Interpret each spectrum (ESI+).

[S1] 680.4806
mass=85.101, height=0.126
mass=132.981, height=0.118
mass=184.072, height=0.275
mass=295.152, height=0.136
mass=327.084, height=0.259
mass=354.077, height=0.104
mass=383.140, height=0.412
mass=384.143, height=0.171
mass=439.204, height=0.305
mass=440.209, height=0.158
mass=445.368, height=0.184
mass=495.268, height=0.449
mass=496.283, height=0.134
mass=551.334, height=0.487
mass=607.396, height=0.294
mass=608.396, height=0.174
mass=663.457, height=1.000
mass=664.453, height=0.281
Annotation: Tentative composition C42H67NO4P+. RT = 12.2 min

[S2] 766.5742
mass=86.097, height=0.042 = C5H12N+
mass=101.072, height=0.293
mass=125.000, height=0.085 = C2H6O4P+
mass=146.983, height=0.050 = C4H4O4P+
mass=184.074, height=1.000 = C5H15NO4P+
mass=185.076, height=0.079
mass=186.079, height=0.053
mass=627.544, height=0.023
mass=758.571, height=0.058
mass=759.572, height=0.025
mass=762.587, height=0.026
mass=766.574, height=0.143 = precursor
Annotation: Composition C44H81NO7P+; not identified further. Class: Glycerophospholipids. This scan alone may not settle the call. RT = 12.2 min

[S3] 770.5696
mass=124.999, height=0.056 = C2H6O4P+
mass=184.074, height=1.000 = C5H15NO4P+
mass=185.077, height=0.041
mass=627.532, height=0.102 = C41H71O4+
mass=628.541, height=0.065 = C37H75NO4P+
mass=770.571, height=0.170 = precursor
Annotation: Tentative composition C43H81NO8P+. Class: Glycerophospholipids. RT = 11.8 min

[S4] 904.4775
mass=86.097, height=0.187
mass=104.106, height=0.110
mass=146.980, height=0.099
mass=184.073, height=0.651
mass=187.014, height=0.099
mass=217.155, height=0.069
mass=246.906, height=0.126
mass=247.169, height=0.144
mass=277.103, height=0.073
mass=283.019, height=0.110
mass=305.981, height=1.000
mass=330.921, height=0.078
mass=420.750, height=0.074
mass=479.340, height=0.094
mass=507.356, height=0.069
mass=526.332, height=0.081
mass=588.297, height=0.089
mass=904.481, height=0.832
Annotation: Fragments with one fitting formula: 104.106 C5H14NO+, 86.097 C5H12N+. RT = 11.6 min

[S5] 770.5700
mass=86.098, height=0.058
mass=104.107, height=0.020
mass=125.000, height=0.072 = C2H6O4P+
mass=184.074, height=1.000 = C5H15NO4P+
mass=185.078, height=0.060
mass=186.084, height=0.021
mass=756.545, height=0.050
mass=767.366, height=0.020
mass=768.551, height=0.046
mass=770.577, height=0.157 = precursor
Annotation: Tentative composition C43H81NO8P+. The call may need more than this one scan. RT = 11.3 min

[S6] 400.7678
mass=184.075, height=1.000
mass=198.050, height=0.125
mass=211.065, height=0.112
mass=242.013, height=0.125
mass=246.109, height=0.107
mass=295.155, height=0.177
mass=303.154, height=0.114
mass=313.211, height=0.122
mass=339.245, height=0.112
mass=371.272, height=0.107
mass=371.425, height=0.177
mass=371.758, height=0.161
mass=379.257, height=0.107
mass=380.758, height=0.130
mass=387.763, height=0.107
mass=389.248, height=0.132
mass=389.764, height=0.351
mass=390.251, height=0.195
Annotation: No confident match or formula. RT = 10.5 min

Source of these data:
Source: Homo sapiens
Instrument: maXis 4G
Preparation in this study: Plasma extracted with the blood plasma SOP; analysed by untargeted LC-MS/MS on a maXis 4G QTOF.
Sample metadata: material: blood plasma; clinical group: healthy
Title: Nobel twin study blood plasma
MassIVE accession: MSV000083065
